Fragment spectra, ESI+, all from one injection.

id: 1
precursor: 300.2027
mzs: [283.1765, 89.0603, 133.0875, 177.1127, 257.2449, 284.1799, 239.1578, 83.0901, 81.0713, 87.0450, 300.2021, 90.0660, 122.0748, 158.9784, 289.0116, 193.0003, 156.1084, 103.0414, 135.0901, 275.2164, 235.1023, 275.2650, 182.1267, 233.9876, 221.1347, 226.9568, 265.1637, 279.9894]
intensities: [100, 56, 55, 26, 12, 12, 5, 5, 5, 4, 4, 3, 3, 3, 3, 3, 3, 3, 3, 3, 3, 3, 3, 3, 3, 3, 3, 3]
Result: Tentatively Hexaethylene glycol, OCCOCCOCCOCCOCCOCCO (C12H26O7, [M+NH4]+). (p = 0.58). It comes off at 2.1 min.
Ranked candidates for C12H26O7 [M+NH4]+: Hexaethylene glycol, OCCOCCOCCOCCOCCOCCO: 0.58 | something else: 0.42
Peak formulas, by exact mass: 81.0713 C6H9+ | 87.0450 C4H7O2+ | 89.0603 C4H9O2+ | 133.0875 C6H13O3+ | 283.1765 C12H27O7+ | 300.2021 precursor

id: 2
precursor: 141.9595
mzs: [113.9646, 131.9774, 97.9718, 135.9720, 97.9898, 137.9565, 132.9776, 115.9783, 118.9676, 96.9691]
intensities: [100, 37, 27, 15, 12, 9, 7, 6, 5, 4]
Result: Reads as inorganic or metal-containing ion. (p = 0.80). It comes off at 1.9 min.

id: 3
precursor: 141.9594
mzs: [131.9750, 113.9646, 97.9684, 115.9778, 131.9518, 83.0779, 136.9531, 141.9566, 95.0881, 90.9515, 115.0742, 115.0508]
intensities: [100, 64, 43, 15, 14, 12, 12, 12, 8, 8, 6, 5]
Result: Reads as inorganic or metal-containing ion. (p = 0.80). It comes off at 1.9 min.

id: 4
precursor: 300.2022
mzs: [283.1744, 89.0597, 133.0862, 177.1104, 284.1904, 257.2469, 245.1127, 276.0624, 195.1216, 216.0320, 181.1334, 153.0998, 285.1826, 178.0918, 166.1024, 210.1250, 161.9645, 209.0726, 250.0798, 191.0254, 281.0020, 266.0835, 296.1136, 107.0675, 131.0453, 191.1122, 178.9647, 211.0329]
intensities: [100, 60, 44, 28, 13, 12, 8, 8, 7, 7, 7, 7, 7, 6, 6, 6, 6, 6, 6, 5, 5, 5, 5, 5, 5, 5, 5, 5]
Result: Ion formula probably C12H30NO7+. A better scan would help confirm this. It comes off at 2.1 min.

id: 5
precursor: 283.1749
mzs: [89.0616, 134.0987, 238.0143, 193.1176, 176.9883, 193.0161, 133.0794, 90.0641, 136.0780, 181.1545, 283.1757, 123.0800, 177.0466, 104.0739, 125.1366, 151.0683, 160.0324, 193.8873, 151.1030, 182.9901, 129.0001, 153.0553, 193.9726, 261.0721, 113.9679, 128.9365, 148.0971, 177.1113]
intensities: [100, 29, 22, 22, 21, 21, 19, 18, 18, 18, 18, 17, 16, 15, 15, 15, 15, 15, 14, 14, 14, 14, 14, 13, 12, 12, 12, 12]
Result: Ion formula probably C12H27O7+. A better scan would help confirm this. Much of the strong signal is not assigned to this ion. It comes off at 2.0 min.

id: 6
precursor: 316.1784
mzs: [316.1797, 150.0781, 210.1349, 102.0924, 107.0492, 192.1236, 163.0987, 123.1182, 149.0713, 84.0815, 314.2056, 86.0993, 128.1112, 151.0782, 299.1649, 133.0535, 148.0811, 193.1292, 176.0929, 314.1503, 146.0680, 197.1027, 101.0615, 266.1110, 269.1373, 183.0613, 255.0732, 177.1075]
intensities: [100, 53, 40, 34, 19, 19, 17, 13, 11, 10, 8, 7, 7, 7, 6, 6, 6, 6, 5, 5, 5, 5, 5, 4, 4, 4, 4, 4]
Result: Fragments with one fitting formula: 123.1182 C9H15+, 102.0924 C5H12NO+, 84.0815 C5H10N+. It comes off at 2.3 min.

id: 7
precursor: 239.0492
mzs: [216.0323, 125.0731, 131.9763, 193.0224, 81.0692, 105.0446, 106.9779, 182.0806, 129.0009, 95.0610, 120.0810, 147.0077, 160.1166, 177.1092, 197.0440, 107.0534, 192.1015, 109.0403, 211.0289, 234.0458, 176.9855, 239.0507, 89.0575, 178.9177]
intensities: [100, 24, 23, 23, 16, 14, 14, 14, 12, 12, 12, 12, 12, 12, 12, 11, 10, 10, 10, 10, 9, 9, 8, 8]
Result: Fragments with one fitting formula: 120.0810 C8H10N+, 109.0403 C5H5N2O+, 105.0446 C6H5N2+, 95.0610 C5H7N2+. It comes off at 1.9 min.

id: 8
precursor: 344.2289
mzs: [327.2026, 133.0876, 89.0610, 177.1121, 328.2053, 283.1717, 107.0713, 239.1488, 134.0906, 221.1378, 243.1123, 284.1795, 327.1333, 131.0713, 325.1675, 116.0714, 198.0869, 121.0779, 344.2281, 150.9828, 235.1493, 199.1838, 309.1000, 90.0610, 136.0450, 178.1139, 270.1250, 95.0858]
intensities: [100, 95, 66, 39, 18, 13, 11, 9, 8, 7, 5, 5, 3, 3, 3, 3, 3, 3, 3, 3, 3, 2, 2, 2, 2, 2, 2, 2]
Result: Tentatively heptaethylene glycol, OCCOCCOCCOCCOCCOCCOCCO (C14H30O8, [M+NH4]+). A better scan would help confirm this. (p = 0.54). It comes off at 2.3 min.
Ranked candidates for C14H30O8 [M+NH4]+: heptaethylene glycol, OCCOCCOCCOCCOCCOCCOCCO: 0.54 | something else: 0.46
Peak formulas, by exact mass: 89.0610 C4H9O2+ | 107.0713 C4H11O3+ | 133.0876 C6H13O3+ | 327.2026 C14H31O8+ | 344.2281 precursor

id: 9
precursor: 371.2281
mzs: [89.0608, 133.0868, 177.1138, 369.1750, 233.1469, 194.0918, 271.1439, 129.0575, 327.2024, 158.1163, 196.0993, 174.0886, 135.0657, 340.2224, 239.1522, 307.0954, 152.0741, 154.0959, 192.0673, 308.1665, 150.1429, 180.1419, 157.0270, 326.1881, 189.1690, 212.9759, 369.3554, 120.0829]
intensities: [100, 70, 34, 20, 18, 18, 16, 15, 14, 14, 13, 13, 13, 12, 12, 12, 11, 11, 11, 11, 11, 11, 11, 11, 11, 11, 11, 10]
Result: Ion formula probably C16H35O9+. It comes off at 2.2 min.

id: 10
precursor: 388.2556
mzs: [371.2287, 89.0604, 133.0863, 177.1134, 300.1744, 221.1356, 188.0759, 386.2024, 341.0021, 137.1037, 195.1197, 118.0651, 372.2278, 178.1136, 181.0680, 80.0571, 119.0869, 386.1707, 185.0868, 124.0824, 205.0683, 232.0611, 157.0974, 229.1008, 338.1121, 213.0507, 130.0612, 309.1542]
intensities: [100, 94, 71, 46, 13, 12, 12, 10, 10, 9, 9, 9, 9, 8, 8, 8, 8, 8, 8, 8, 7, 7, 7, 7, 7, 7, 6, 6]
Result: [M+NH4]+ of C16H34O9, probably Octaethylene glycol, OCCOCCOCCOCCOCCOCCOCCOCCO. (p = 0.83). It comes off at 2.2 min.
Ranked candidates for C16H34O9 [M+NH4]+: Octaethylene glycol, OCCOCCOCCOCCOCCOCCOCCOCCO: 0.83 | something else: 0.17
Peak formulas, by exact mass: 89.0604 C4H9O2+ (*CCOCCO) | 119.0869 C9H11+ | 133.0863 C6H13O3+ (*CCOCCOCCO) | 177.1134 C8H17O4+ (*CCOCCOCCOCCO) | 371.2287 C16H35O9+

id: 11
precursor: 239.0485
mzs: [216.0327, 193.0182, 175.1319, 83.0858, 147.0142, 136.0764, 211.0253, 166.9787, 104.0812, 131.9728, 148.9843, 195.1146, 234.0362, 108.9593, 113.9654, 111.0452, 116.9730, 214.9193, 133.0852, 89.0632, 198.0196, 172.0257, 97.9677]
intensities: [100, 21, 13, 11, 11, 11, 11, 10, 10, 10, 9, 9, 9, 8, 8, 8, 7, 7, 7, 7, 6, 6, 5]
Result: Fragments with one fitting formula: 111.0452 C6H7O2+. It comes off at 1.9 min.

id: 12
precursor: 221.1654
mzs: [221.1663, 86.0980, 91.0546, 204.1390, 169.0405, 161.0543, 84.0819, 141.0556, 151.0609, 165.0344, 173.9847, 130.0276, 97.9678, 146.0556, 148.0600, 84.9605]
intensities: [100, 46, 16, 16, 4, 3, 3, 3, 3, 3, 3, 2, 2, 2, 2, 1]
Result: Ion formula probably C13H21N2O+. This spectrum alone may not be enough to confirm it. It comes off at 2.1 min.

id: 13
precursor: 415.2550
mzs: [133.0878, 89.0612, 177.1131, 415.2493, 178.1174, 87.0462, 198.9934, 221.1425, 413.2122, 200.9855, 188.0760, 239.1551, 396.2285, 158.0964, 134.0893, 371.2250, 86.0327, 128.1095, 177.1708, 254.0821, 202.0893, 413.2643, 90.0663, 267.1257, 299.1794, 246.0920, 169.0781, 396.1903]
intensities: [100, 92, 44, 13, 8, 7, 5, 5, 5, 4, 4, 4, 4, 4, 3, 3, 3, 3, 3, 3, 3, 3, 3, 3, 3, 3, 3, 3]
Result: The ion is C18H39O10+. A better scan would help confirm this. (p = 0.98). It comes off at 2.3 min.
Peak formulas, by exact mass: 89.0612 C4H9O2+ | 177.1131 C8H17O4+

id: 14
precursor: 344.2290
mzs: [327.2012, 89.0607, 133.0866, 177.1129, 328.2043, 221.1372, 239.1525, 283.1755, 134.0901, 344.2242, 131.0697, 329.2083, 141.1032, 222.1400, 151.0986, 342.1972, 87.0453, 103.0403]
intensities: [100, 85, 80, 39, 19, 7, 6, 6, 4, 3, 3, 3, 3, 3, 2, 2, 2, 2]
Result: Ion formula probably C14H34NO8+. A better scan would help confirm this. (p = 0.87). It comes off at 2.3 min.
Peak formulas, by exact mass: 89.0607 C4H9O2+ | 133.0866 C6H13O3+ | 177.1129 C8H17O4+ | 283.1755 C12H27O7+

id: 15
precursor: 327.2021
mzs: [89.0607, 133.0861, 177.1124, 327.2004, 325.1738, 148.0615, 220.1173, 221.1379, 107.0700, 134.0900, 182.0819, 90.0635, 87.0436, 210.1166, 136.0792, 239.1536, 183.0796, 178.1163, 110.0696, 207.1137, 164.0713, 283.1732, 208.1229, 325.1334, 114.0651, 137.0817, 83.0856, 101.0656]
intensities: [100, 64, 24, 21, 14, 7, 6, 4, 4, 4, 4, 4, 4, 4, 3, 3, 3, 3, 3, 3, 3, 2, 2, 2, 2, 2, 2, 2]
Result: Tentatively heptaethylene glycol, OCCOCCOCCOCCOCCOCCOCCO (C14H30O8, [M+H]+). A better scan would help confirm this. (p = 0.61). It comes off at 2.3 min.
Ranked candidates for C14H30O8 [M+H]+: heptaethylene glycol, OCCOCCOCCOCCOCCOCCOCCO: 0.61 | something else: 0.39
Peak formulas, by exact mass: 89.0607 C4H9O2+ | 107.0700 C4H11O3+ | 133.0861 C6H13O3+ | 177.1124 C8H17O4+ | 327.2004 precursor

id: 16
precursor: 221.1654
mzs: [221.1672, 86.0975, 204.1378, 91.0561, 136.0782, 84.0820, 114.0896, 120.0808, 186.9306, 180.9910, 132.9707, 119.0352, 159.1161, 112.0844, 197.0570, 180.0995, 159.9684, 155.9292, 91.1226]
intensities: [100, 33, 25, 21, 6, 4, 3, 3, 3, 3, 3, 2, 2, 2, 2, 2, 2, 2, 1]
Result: Ion formula probably C13H21N2O+. This spectrum alone may not be enough to confirm it. It comes off at 2.1 min.

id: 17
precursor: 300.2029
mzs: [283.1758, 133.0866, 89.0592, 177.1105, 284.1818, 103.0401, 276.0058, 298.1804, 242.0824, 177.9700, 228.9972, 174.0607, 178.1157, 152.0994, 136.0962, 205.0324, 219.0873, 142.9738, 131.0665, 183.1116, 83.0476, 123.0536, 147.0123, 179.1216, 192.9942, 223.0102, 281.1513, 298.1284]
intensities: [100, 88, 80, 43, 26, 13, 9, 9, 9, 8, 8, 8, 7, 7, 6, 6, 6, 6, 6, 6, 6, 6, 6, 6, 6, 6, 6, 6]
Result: Tentatively Hexaethylene glycol, OCCOCCOCCOCCOCCOCCO (C12H26O7, [M+NH4]+). (p = 0.58). It comes off at 2.1 min.
Ranked candidates for C12H26O7 [M+NH4]+: Hexaethylene glycol, OCCOCCOCCOCCOCCOCCO: 0.58 | something else: 0.42
Peak formulas, by exact mass: 89.0592 C4H9O2+ | 103.0401 C4H7O3+ | 133.0866 C6H13O3+ | 283.1758 C12H27O7+

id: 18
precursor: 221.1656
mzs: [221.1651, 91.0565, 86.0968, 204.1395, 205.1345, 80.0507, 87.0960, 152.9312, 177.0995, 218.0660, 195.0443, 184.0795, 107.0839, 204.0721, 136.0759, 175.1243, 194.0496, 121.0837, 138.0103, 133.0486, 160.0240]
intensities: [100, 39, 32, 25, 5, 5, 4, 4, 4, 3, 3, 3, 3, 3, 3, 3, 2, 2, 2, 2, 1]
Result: C13H21N2O+; most likely C13H20N2O as [M+H]+. No structure assigned. This spectrum alone may not be enough to confirm it. (p = 0.70). It comes off at 2.1 min.
Ranked candidates for C13H20N2O [M+H]+: N-(5-aminopentyl)-2-phenylacetamide, NCCCCCNC(=O)Cc1ccccc1 (in silico): 0.09 | N-(5-aminopentyl)-4-methylbenzamide, Cc1ccc(C(=O)NCCCCCN)cc1: 0.07 | something else: 0.84
Peak formulas, by exact mass: 80.0507 C5H6N+ | 86.0968 C5H12N+ | 136.0759 C8H10NO+ | 175.1243 C11H15N2+ | 204.1395 C13H18NO+ | 205.1345 C12H17N2O+ | 221.1651 precursor

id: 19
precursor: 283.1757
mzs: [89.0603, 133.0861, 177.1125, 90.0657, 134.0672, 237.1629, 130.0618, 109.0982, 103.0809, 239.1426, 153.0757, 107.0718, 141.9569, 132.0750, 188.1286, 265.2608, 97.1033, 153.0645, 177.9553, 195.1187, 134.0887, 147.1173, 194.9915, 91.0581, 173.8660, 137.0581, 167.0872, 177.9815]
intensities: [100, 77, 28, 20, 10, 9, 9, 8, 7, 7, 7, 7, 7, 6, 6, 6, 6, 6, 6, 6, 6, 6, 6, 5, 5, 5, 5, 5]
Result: Tentatively Hexaethylene glycol, OCCOCCOCCOCCOCCOCCO (C12H26O7, [M+H]+). Class: Organooxygen compounds. (p = 0.58). It comes off at 2.1 min.
Ranked candidates for C12H26O7 [M+H]+: Hexaethylene glycol, OCCOCCOCCOCCOCCOCCO: 0.58 | COC(COCCOCCOCCOCCO)OC: 0.03 | something else: 0.39
Peak formulas, by exact mass: 89.0603 C4H9O2+ | 107.0718 C4H11O3+ | 133.0861 C6H13O3+ | 147.1173 C11H15+ | 153.0757 C5H13O5+ | 177.1125 C8H17O4+

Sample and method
Species: Homo sapiens
MS platform: maXis
Material: feces (swab extract)
Extract: 90% ethanol
Project: AMG 500 09202016
Keywords: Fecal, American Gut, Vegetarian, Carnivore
